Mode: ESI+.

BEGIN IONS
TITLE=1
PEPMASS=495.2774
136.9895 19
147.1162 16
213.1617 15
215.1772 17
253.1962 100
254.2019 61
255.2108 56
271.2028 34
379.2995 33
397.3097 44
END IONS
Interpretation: Small ions: 147.1162 C11H15+. Elutes at 280 s.

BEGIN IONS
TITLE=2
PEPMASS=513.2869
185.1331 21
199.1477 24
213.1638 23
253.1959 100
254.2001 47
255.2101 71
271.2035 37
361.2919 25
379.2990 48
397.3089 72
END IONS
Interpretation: Ion formula probably C27H45O7S+. This ion alone may not settle the call. Elutes at 280 s.

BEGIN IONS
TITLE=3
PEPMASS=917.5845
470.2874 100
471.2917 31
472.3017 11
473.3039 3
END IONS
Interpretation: Ion formula probably C52H82N2NaO10+. Elutes at 283 s.
Fragment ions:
- m/z 470.2874 C26H41NNaO5+
- m/z 472.3017 C26H43NNaO5+

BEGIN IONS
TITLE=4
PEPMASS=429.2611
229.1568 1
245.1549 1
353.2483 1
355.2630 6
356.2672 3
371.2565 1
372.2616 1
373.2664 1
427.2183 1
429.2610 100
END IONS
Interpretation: Tentatively 3-Dehydrocholic acid, CC(CCC(=O)O)C1CCC2C3C(O)CC4CC(=O)CCC4(C)C3CC(O)C12C or a related isomer (C24H38O5, [M+Na]+). Elutes at 292 s.
Fragment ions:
- m/z 229.1568 C14H22NaO+
- m/z 353.2483 C24H33O2+ loss of H5NaO3
- m/z 355.2630 C24H35O2+ loss of H3NaO3
- m/z 356.2672 C22H37NaO2+•
- m/z 429.2610 C24H38NaO5+ precursor
Ranked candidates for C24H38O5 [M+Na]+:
- 3-Dehydrocholic acid, CC(CCC(=O)O)C1CCC2C3C(O)CC4CC(=O)CCC4(C)C3CC(O)C12C: 38%
- CC(CCC(=O)O)C1CCC2C3CCC4CC(O)CC(=O)C4(C)C3CC(O)C12C: 4%
- CC(CCC(=O)O)C1CC(O)C2=C3CCC4CC(O)CCC4(C)C3CC(O)C21C: 3%
- none of these: 55%

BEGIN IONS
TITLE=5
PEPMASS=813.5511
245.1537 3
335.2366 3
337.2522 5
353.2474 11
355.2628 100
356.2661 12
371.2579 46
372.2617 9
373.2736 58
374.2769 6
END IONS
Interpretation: Tentatively 3-Dehydrocholic acid, CC(CCC(=O)O)C1CCC2C3C(O)CC4CC(=O)CCC4(C)C3CC(O)C12C or a related isomer (C24H38O5, [2M+H]+). This ion alone may not settle the call. Elutes at 293 s.
Fragment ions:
- m/z 337.2522 C24H33O+
- m/z 353.2474 C24H33O2+
- m/z 355.2628 C24H35O2+
- m/z 371.2579 C24H35O3+
- m/z 373.2736 C24H37O3+

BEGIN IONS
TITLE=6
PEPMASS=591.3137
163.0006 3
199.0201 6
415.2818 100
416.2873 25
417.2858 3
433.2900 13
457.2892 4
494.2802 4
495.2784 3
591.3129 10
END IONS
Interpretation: [M+Na]+ of C30H48O10; probably CC(CCC(=O)O)C1CCC2C3C(O)CC4CC(OC5OC(C(=O)O)C(O)C(O)C5O)CCC4(C)C3CCC12C or a near isomer. Class: Steroids and steroid derivatives. This ion alone may not settle the call. Elutes at 297 s.
Fragment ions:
- m/z 415.2818 C24H40NaO4+
- m/z 591.3129 C30H48NaO10+ precursor

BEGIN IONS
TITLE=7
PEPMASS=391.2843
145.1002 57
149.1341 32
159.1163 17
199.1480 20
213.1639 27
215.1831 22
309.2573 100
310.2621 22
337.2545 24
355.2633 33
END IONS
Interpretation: Tentatively CC(CCC(=O)O)C1CCC2C3CC(=O)C4CC(O)CCC4(C)C3CCC12C or a related isomer (C24H38O4, [M+H]+). Class: Steroids and steroid derivatives. This scan alone may not settle the call. Elutes at 317 s.
Fragment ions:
- m/z 145.1002 C11H13+
- m/z 159.1163 C12H15+
- m/z 199.1480 C15H19+
- m/z 213.1639 C16H21+
- m/z 309.2573 C23H33+ loss of CH6O4
- m/z 355.2633 C24H35O2+ loss of 2 H2O
Ranked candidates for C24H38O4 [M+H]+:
- CC(CCC(=O)O)C1CCC2C3CC(=O)C4CC(O)CCC4(C)C3CCC12C: 25%
- 3a,7k-chenodeoxy-cholic-acid, CC(CCC(=O)O)C1CCC2C3C(=O)CC4CC(O)CCC4(C)C3CCC12C: 5%
- 3beta-Hydroxy-11-oxo-5beta-cholan-24-oic Acid, CC(CCC(=O)O)C1CCC2C3CCC4CC(O)CCC4(C)C3C(=O)CC12C: 4%
- none of these: 66%

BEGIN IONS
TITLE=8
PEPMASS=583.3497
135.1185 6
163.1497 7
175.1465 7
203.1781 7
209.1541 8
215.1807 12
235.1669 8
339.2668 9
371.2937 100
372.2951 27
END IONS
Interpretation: Ion C31H51O10+, likely [M+H]+ of C31H50O10; structure open. This scan alone may not settle the call. Elutes at 331 s.
Fragment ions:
- m/z 209.1541 C13H21O2+
- m/z 339.2668 C24H35O+
- m/z 371.2937 C25H39O2+

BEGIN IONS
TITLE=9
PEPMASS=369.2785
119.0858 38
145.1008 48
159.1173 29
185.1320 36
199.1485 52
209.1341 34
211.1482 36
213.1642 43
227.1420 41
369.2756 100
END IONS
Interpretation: Candidate ion formulas, none certain: C25H37O2+ (score 0.65, explains 48%). Assuming C25H37O2+: assigned ions: 227.1420 C16H19O+, 213.1642 C16H21+, 211.1482 C16H19+, 199.1485 C15H19+, 185.1320 C14H17+, 159.1173 C12H15+, 145.1008 C11H13+, 119.0858 C9H11+. Elutes at 334 s.

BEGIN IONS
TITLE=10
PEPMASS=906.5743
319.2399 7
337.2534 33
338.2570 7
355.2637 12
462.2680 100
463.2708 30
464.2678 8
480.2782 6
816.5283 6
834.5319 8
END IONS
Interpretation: Tentatively CC(CCC(=O)OC1CCC2(C)C(C1)CC(O)C1C2CC(O)C2(C)C(C(C)CCC(=O)NCCS(=O)(=O)O)CCC12)C1CCC2C3C(O)CC4CC(O)CCC4(C)C3CC(O)C12C (C50H83NO11S, [M+H]+). Class: Steroids and steroid derivatives. Elutes at 370 s.
Fragment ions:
- m/z 337.2534 C24H33O+
- m/z 355.2637 C24H35O2+
- m/z 464.2678 C22H42NO7S+
- m/z 480.2782 C26H42NO5S+
- m/z 816.5283 C43H78NO11S+ loss of C7H6
- m/z 834.5319 C50H76NO7S+ loss of H8O4
Ranked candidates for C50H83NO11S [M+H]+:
- CC(CCC(=O)OC1CCC2(C)C(C1)CC(O)C1C2CC(O)C2(C)C(C(C)CCC(=O)NCCS(=O)(=O)O)CCC12)C1CCC2C3C(O)CC4CC(O)CCC4(C)C3CC(O)C12C: 67%
- CC(CCC(=O)NCCS(=O)(=O)OC1CCC2(C)C(C1)CC(O)C1C2CC(O)C2(C)C(C(C)CCC(=O)O)CCC12)C1CCC2C3C(O)CC4CC(O)CCC4(C)C3CC(O)C12C: 12%
- none of these: 21%

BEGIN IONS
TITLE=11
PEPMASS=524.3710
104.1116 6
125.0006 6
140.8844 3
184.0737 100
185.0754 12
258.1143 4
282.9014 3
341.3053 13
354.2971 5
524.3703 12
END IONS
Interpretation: The ion is C26H55NO7P+. This scan alone may not settle the call. Elutes at 382 s.
Fragment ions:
- m/z 125.0006 C2H6O4P+
- m/z 184.0737 C5H15NO4P+
- m/z 341.3053 C21H41O3+
- m/z 524.3703 C26H55NO7P+ precursor

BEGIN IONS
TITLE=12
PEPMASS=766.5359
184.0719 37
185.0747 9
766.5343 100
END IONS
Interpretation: The ion is C43H77NO8P+. This scan alone may not settle the call. Elutes at 420 s.
Fragment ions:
- m/z 184.0719 C9H12O4+•
- m/z 766.5343 C43H77NO8P+ precursor

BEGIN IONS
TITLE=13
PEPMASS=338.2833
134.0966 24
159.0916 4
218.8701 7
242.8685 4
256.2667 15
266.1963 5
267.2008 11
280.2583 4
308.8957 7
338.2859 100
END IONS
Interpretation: Small ions: 134.0966 C9H12N+. Elutes at 486 s.

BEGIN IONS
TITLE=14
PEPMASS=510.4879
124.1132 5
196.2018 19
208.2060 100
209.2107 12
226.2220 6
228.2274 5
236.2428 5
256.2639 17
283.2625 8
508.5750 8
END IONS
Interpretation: Probably Cer 32:1;O2, C32H63NO3, as [M+H]+. This scan alone may not settle the call. Elutes at 535 s.
Fragment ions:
- m/z 208.2060 C14H26N+
- m/z 256.2639 C16H34NO+
- m/z 283.2625 C18H35O2+

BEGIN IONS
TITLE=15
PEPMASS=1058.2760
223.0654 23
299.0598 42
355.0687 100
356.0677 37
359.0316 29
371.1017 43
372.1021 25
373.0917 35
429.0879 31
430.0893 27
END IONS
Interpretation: Reads as siloxane background ion. Elutes at 547 s.

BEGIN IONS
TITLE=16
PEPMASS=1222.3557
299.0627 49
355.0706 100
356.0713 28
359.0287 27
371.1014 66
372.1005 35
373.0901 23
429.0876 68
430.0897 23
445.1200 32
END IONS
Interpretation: Reads as siloxane background ion. Elutes at 553 s.

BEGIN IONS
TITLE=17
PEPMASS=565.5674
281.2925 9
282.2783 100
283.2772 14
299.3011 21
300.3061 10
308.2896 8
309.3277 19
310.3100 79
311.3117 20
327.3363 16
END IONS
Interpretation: Tentatively N-[2-(hexadecanoylamino)ethyl]octadecanamide, CCCCCCCCCCCCCCCCCC(=O)NCCNC(=O)CCCCCCCCCCCCCCC or a related isomer (C36H72N2O2, [M+H]+). This scan alone may not settle the call. Elutes at 603 s.
Fragment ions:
- m/z 282.2783 C18H36NO+
- m/z 310.3100 C20H40NO+
- m/z 327.3363 C20H43N2O+
Ranked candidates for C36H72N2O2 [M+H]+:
- N-[2-(hexadecanoylamino)ethyl]octadecanamide, CCCCCCCCCCCCCCCCCC(=O)NCCNC(=O)CCCCCCCCCCCCCCC: 55%
- none of these: 45%

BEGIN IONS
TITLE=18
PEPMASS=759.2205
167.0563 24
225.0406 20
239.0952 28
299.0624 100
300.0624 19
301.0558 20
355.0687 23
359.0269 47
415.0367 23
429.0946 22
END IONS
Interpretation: Reads as siloxane background ion. Elutes at 656 s.

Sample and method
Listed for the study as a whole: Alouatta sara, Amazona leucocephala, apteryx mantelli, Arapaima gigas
Mass spectrometer: maXis
Extract: methanol (100%)
Method: positive ESI, C18, maXis qTOF
Order: monotremata
Material: gall bladder
Study: BileAcid - AnimalExtracts 88 positive
Tags: bile acid, animal extract
Accession: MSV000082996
